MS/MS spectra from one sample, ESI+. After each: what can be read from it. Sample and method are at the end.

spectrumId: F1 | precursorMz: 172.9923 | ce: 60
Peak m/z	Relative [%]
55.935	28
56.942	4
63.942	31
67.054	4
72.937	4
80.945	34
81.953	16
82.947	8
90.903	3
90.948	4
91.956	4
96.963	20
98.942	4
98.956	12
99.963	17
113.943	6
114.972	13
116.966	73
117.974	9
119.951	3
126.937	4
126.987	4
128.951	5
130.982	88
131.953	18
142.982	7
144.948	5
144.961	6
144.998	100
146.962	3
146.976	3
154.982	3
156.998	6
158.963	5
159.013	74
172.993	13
Reads as inorganic or metal-containing ion. The spectrum may be mixed. Retention time: 1.2 min.

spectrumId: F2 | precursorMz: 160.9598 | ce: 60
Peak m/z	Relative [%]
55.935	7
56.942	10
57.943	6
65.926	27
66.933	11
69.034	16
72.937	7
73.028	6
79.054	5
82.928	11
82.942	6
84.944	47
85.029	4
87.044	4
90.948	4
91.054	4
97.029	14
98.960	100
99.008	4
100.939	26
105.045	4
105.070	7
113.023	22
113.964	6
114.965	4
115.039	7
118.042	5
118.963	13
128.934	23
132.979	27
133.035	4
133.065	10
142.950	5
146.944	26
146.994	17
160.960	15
Reads as inorganic or metal-containing ion. The spectrum may be mixed. Retention time: 2.3 min.

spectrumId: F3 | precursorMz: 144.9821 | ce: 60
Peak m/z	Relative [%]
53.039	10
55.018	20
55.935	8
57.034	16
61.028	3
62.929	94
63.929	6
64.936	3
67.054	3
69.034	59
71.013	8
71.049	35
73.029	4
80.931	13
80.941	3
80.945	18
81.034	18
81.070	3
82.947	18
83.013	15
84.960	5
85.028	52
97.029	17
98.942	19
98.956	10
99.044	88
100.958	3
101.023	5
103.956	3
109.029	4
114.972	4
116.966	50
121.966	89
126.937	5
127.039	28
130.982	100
No confident formula. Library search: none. The spectrum may be mixed. Retention time: 0.8 min.

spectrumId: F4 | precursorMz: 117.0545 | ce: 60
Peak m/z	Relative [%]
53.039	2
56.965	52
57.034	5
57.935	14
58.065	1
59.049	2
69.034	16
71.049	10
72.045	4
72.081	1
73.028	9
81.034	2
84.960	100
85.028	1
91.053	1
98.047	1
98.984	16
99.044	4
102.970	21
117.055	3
Likely formula C5H8O3 ([M+H]+, ion C5H9O3+). Much of the strong signal is not assigned to this ion. The spectrum may be mixed. Retention time: 1.4 min.

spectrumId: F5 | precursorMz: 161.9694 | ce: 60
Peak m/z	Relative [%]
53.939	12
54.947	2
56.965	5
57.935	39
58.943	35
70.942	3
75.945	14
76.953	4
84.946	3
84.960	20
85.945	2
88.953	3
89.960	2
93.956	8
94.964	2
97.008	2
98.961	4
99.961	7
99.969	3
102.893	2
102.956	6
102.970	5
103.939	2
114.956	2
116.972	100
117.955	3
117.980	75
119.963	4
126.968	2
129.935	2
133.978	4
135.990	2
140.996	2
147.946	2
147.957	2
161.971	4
Reads as inorganic or metal-containing ion. The spectrum may be mixed. Retention time: 2.6 min.

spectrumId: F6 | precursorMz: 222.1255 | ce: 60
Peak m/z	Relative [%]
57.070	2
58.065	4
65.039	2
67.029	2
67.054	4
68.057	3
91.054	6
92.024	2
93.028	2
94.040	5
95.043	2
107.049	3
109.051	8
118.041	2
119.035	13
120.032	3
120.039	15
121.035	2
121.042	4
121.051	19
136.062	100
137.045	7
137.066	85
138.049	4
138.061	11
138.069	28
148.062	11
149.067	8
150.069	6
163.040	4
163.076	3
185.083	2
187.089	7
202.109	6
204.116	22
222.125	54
Mass differences fit H2O to 204.116. No confident formula. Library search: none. Retention time: 3.0 min.

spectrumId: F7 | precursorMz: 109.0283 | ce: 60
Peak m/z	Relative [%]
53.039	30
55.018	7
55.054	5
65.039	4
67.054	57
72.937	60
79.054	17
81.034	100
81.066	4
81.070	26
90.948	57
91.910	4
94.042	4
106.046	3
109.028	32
Ion formula C6H5O2+; adduct and structure open. The spectrum may be mixed. Retention time: 1.4 min.

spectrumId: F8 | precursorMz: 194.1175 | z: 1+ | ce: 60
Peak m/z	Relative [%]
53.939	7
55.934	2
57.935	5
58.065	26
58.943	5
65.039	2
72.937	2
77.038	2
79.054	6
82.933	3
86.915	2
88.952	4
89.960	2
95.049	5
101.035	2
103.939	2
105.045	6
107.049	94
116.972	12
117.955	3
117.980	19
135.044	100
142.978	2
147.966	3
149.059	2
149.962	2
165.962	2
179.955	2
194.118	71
Mass differences fit C3H9N to 135.044. No confident formula. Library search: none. Retention time: 1.8 min.

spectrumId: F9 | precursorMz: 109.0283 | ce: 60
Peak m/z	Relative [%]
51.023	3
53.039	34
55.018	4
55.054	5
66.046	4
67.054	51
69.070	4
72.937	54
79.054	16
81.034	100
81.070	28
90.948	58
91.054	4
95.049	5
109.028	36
Ion formula C6H5O2+; adduct and structure open. The spectrum may be mixed. Retention time: 2.1 min.

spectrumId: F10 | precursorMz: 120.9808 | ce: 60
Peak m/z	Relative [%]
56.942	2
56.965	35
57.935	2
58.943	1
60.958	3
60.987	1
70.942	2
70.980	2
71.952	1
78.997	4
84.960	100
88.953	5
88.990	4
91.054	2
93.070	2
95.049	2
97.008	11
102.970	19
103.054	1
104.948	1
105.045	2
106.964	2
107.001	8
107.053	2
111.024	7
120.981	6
Likely calcium adduct ion: CaCH5O4+. The spectrum may be mixed. Retention time: 3.3 min.

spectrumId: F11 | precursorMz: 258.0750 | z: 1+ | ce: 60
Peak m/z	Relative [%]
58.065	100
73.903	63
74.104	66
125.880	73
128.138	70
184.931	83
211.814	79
Ion formula C10H13KN5O+; adduct and structure open. Another ion of the same compound would help confirm this. Much of the strong signal is not assigned to this ion. Retention time: 3.1 min.

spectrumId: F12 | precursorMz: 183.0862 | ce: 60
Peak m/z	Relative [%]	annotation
55.018	7	C3H3O+
55.054	13	C4H7+
55.935	28
56.935	19
56.942	48
57.034	15	C3H5O+
61.029	15	C2H5O2+
64.927	6
67.054	7	C5H7+
69.034	100	C4H5O+
72.937	27
81.034	12	C5H5O+
83.049	30	C5H7O+
85.029	28	C4H5O2+ loss of C2H10O4
87.044	7	C4H7O2+ loss of C2H8O4
90.948	22
91.956	6
95.049	7
95.086	7
98.984	8
99.044	10	C5H7O2+ loss of CH8O4
103.039	7	C4H7O3+ loss of C2H8O3
104.963	16
105.045	6
111.044	18	C6H7O2+ loss of H8O4
113.964	36
118.943	11
122.974	8
123.081	6
123.965	9
129.055	18	C6H9O3+ loss of 3 H2O
131.974	20
136.954	9
141.959	6
159.970	6
160.015	10
[M+H]+ of C6H14O6; probably Mannitol, OCC(O)C(O)C(O)C(O)CO or a near isomer. Retention time: 0.9 min.
Candidates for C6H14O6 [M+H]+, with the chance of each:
  Mannitol, OCC(O)C(O)C(O)C(O)CO: 77%
  other: 23%

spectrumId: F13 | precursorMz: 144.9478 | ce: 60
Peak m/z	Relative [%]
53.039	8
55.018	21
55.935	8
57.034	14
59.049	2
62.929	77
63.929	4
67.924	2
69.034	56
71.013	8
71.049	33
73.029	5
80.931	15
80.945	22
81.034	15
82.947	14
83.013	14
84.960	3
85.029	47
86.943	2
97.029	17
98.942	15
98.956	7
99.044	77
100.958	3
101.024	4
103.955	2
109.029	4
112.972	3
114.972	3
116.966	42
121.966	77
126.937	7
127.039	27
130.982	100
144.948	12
No confident formula. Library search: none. The spectrum may be mixed. Retention time: 1.1 min.

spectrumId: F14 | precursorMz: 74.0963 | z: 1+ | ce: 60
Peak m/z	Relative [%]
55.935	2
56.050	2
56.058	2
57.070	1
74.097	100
Ion formula C4H12N+; adduct and structure open. Possibly formed in the source. Retention time: 0.5 min.

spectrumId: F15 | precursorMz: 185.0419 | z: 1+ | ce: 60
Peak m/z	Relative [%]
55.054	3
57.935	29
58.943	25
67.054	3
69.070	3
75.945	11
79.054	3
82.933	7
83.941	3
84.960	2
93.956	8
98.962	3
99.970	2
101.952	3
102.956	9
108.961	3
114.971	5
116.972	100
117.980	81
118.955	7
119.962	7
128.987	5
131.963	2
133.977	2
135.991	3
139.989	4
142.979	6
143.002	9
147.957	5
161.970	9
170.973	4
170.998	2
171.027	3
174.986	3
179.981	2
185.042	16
Ion formula C6H10NaO5+; adduct and structure open. Another ion of the same compound would help confirm this. Much of the strong signal is not assigned to this ion. Retention time: 1.6 min.

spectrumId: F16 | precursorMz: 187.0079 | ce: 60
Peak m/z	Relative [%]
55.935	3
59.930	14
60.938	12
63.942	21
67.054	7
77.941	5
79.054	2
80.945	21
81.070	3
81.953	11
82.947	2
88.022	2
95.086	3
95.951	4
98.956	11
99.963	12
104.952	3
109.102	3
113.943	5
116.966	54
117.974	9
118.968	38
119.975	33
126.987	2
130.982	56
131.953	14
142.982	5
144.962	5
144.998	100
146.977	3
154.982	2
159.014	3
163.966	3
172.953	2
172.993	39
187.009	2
Reads as inorganic or metal-containing ion. Retention time: 1.2 min.

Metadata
Mass spectrometer: Thermo Q Exactive Orbitrap
Study design: Fruits of Cormus domestica were analysed by metabolomics at three ripening stages after harvest to describe chemical composition and nutraceutical properties. Fruits from three trees were stored about 2 weeks per stage and sampled at T1, T2 and T3.
Method: positive mode, data-dependent top5 MS2
Run type: standard
Material: cytokinin standard mix
Sample: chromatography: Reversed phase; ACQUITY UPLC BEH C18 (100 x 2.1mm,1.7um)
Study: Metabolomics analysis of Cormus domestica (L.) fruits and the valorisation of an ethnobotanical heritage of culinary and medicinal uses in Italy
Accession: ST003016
